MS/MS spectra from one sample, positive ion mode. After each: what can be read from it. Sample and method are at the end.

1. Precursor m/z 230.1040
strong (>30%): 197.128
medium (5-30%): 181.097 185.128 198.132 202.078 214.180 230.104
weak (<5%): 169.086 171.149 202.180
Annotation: [M+H]+ of C10H16N2O2S; a weak lead is cyclo(methionylpropyl), CSCCC1NC(=O)C2CCCN2C1=O or something close to it. What was isolated is the M+1 isotope of that ion. (p = 0.55).

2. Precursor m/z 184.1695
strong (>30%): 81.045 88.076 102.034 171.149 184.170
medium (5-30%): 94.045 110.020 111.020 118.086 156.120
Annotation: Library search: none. No formula scored well. By mass alone: 88.076 C4H10NO+.

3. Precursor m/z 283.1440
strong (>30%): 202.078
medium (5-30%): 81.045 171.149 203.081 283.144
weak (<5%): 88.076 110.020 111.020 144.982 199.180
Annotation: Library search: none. Tentative formulas, best first: C17H19N2O2+ (53% of fragment height). Top candidate: [M+H]+ of C17H18N2O2. By mass alone: 81.045 C4H5N2+.

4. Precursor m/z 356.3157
strong (>30%): 57.070 [C4H9+] 90.055 [C3H8NO2+] 95.085 [C7H11+] 356.316 [C21H42NO3+ (precursor)]
Annotation: [M+H]+ of C21H41NO3; a weak lead is N-Stearoyl alanine, CCCCCCCCCCCCCCCCCC(=O)NC(C)C(=O)O or something close to it. (p = 0.64).
Ranked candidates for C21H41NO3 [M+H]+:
2-[methyl(octadecanoyl)amino]acetic acid, CCCCCCCCCCCCCCCCCC(=O)N(C)CC(=O)O, p=30%
N-Stearoyl alanine, CCCCCCCCCCCCCCCCCC(=O)NC(C)C(=O)O, p=21%
3-(octadecanoylamino)propanoic acid, CCCCCCCCCCCCCCCCCC(=O)NCCC(=O)O, p=7%
not listed, p=42%

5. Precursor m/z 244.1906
strong (>30%): 226.180 [C13H24NO2+] 244.191 [C13H26NO3+ (precursor)]
medium (5-30%): 227.183
Annotation: C13H26NO3+; most likely C13H25NO3 as [M+H]+. No structure assigned. (p = 0.97).
Ranked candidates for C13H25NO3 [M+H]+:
CCCCCC(O)C=CCNCCCC(=O)O, p=8%
10-oxo-10-(propylamino)decanoic acid, CCCNC(=O)CCCCCCCCC(=O)O, p=6%
CN(C)C(=O)CCCCCCCCCC(=O)O (in silico), p=3%
not listed, p=83%

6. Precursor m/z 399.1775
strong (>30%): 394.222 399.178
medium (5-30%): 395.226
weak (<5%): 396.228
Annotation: Composition C21H28NaO6+; not identified further. Another ion of the same compound would help confirm this. Much of the strong signal is not assigned to this ion.

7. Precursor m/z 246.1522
strong (>30%): 58.995 [C2H3S+] 142.159 [C9H20N+] 229.126 [C12H21O2S+] 246.153 [C12H24NO2S+ (precursor)]
Annotation: C12H24NO2S+; most likely C12H23NO2S as [M+H]+. No structure assigned. (p = 0.86).

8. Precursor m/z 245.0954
strong (>30%): 125.071 [C6H9N2O+] 181.097 [C9H13N2O2+]
Annotation: C10H17N2O3S+; most likely C10H16N2O3S as [M+H]+. No structure assigned. (p = 0.97).
Ranked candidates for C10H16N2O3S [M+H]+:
Cyclo(L-Pro-OMet), C[S+]([O-])CCC1NC(=O)C2CCCN2C1=O, p=22%
not listed, p=78%

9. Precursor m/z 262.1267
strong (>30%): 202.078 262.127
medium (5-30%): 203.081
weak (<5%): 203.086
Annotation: Composition C14H17N2O3+; not identified further. What was isolated is the M+1 isotope of that ion.

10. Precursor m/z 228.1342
strong (>30%): 211.108 [C10H15N2O3+]
medium (5-30%): 141.102 [C7H13N2O+] 228.135 [C10H18N3O3+ (precursor)]
Annotation: C10H18N3O3+; most likely C10H17N3O3 as [M+H]+. No structure assigned. This scan alone may not settle the call. (p = 0.89).
Ranked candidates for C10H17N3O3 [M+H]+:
CC(C)CC1NC(=O)C(CC(N)=O)NC1=O, p=10%
Cordycedipeptide A, CCC(C)C1NC(=O)C(CC(N)=O)NC1=O, p=7%
not listed, p=83%

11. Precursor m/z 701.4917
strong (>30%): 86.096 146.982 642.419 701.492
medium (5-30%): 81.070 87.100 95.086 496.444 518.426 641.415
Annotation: Composition C36H72NNaO8P+; not identified further. What was isolated is the M+1 isotope of that ion. (p = 0.95).

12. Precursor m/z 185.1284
strong (>30%): 86.096 [C5H12N+] 185.129 [C9H17N2O2+ (precursor)]
medium (5-30%): 140.107 [C8H14NO+]
Annotation: C9H17N2O2+; most likely C9H16N2O2 as [M+H]+. No structure assigned. Likely class: Carboxylic acids and derivatives. (p = 0.93).

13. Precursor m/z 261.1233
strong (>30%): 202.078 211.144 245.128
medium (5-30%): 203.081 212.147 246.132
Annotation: Composition C14H17N2O3+; not identified further. This scan alone may not settle the call. Much of the strong signal is not assigned to this ion.

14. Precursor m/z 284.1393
strong (>30%): 130.065 [C9H8N+]
medium (5-30%): 132.081 [C9H10N+] 284.139 [C16H18N3O2+ (precursor)]
Annotation: cyclo(L-Trp-L-Pro), O=C1NC(Cc2c[nH]c3ccccc23)C(=O)N2CCCC12 or a close isomer (C16H17N3O2, [M+H]+). Likely class: Carboxylic acids and derivatives. (p = 0.98).
Ranked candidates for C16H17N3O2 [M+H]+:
cyclo(L-Trp-L-Pro), O=C1NC(Cc2c[nH]c3ccccc23)C(=O)N2CCCC12, p=98%
not listed, p=2%

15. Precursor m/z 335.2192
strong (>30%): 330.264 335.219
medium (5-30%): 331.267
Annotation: Composition C18H32NaO4+; not identified further. Another ion of the same compound would help confirm this. Much of the strong signal is not assigned to this ion.

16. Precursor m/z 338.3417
strong (>30%): 338.342 [C22H44NO+ (precursor)]
medium (5-30%): 83.086 [C6H11+] 321.315 [C22H41O+]
Annotation: Composition C22H44NO+; not identified further. May be an in-source fragment. (p = 0.98).

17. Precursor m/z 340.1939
strong (>30%): 340.194 [C18H30NO3S+ (precursor)]
medium (5-30%): 93.070 [C7H9+] 161.133 [C12H17+]
Annotation: Composition C18H30NO3S+; not identified further. This scan alone may not settle the call. (p = 0.96).

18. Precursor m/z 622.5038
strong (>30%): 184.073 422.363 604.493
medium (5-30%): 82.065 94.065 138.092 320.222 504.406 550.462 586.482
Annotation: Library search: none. No formula scored well. Precursor loses H2O to 604.493, 2 H2O to 586.482. By mass alone: 138.092 C8H12NO+, 94.065 C6H8N+, 82.065 C5H8N+.

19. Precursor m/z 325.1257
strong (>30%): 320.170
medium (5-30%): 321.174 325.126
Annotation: Composition C14H22NaO7+; not identified further. Another ion of the same compound would help confirm this. Much of the strong signal is not assigned to this ion.

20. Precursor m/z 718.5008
strong (>30%): 184.073 718.497 [C36H74NNaO9P+ (precursor)]
medium (5-30%): 86.096 [C5H12N+]
Annotation: Ion formula probably C36H74NNaO9P+. Another ion of the same compound would help confirm this. (p = 0.69).

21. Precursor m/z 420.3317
strong (>30%): 57.070 [C4H9+ (*CCCC)] 171.138 [C10H19O2+ (*CCOC(=O)C(CC)CCCC)]
medium (5-30%): 73.028 [C3H5O2+]
Annotation: [M+NH4]+ of C22H42O6, probably Triethylene glycol bis(2-ethylhexanoate), CCCCC(CC)C(=O)OCCOCCOCCOC(=O)C(CC)CCCC. (p = 0.86).
Ranked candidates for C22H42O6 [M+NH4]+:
Triethylene glycol bis(2-ethylhexanoate), CCCCC(CC)C(=O)OCCOCCOCCOC(=O)C(CC)CCCC, p=86%
not listed, p=14%

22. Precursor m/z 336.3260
strong (>30%): 319.300 [C22H39O+] 336.326 [C22H42NO+ (precursor)]
medium (5-30%): 301.289 [C22H37+]
Annotation: Composition C22H42NO+; not identified further. Another ion of the same compound would help confirm this. (p = 0.97).

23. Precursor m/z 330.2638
strong (>30%): 71.086 [C5H11+] 99.080 [C6H11O+]
Annotation: Composition C18H36NO4+; not identified further. This scan alone may not settle the call. (p = 0.95).

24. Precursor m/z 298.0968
strong (>30%): 136.062 [C5H6N5+]
medium (5-30%): 61.011 [C2H5S+] 298.094 [C11H16N5O3S+ (precursor)]
Annotation: Composition C11H16N5O3S+; not identified further. (p = 0.99).

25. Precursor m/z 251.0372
strong (>30%): 156.996 [C6H5O3S+ (*S(=O)(=O)c1ccc(O)cc1)] 251.037 [C12H11O4S+ (precursor)]
medium (5-30%): 121.040
Annotation: [M+H]+ of C12H10O4S, probably Bisphenol S, O=S(=O)(c1ccc(O)cc1)c1ccc(O)cc1. Likely class: Benzene and substituted derivatives. This scan alone may not settle the call. (p = 0.73).
Ranked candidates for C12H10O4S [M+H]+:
Bisphenol S, O=S(=O)(c1ccc(O)cc1)c1ccc(O)cc1, p=73%
not listed, p=27%

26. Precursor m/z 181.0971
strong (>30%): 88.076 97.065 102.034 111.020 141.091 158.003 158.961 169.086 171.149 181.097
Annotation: Ion formula probably C9H13N2O2+.

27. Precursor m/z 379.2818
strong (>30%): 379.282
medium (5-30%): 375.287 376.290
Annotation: Composition C21H40NaO4+; not identified further. Another ion of the same compound would help confirm this.

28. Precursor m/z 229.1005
strong (>30%): 125.071 [C6H9N2O+] 181.097 [C9H13N2O2+]
Annotation: [M+H]+ of C10H16N2O2S; a weak lead is cyclo(methionylpropyl), CSCCC1NC(=O)C2CCCN2C1=O or something close to it. (p = 0.59).
Ranked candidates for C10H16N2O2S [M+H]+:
cyclo(methionylpropyl), CSCCC1NC(=O)C2CCCN2C1=O, p=59%
not listed, p=41%

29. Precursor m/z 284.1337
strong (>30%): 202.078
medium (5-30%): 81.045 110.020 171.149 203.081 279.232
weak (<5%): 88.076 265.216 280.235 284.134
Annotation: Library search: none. No formula scored well. By mass alone: 81.045 C4H5N2+.

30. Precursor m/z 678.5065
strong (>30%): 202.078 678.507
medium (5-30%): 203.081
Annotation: C36H73NO8P+; most likely C36H72NO8P as [M+H]+. No structure assigned. Likely class: Glycerophospholipids. This scan alone may not settle the call. (p = 0.93).

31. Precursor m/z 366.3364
strong (>30%): 366.337 [C23H44NO2+ (precursor)]
medium (5-30%): 83.049 [C5H7O+] 85.065 [C5H9O+]
Annotation: Composition C23H44NO2+; not identified further. (p = 0.94).

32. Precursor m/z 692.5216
strong (>30%): 184.073 [C5H15NO4P+] 551.503 [C35H67O4+]
medium (5-30%): 86.096 [C5H12N+]
Annotation: Composition C37H75NO8P+; not identified further. (p = 1.00).

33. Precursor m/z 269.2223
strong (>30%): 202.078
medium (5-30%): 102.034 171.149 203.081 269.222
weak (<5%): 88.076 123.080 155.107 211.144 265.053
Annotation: Composition C15H29N2O2+; not identified further. This scan alone may not settle the call. Much of the strong signal is not assigned to this ion.

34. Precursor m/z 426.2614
strong (>30%): 57.070 [C4H9+] 72.081 [C4H10N+] 170.058 [C4H13NO4P+] 257.211 [C15H29O3+]
Annotation: C19H41NO7P+; most likely C19H40NO7P as [M+H]+. No structure assigned. Likely class: Glycerophospholipids. (p = 0.85).
Ranked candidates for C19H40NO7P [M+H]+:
CCCCCCOC(COC(=O)CCCCC)COP(=O)(O)OCCN(C)C, p=22%
CCCCCCCCCCCC(=O)OCC(O)COP(=O)(O)OCCN(C)C (in silico), p=13%
not listed, p=65%
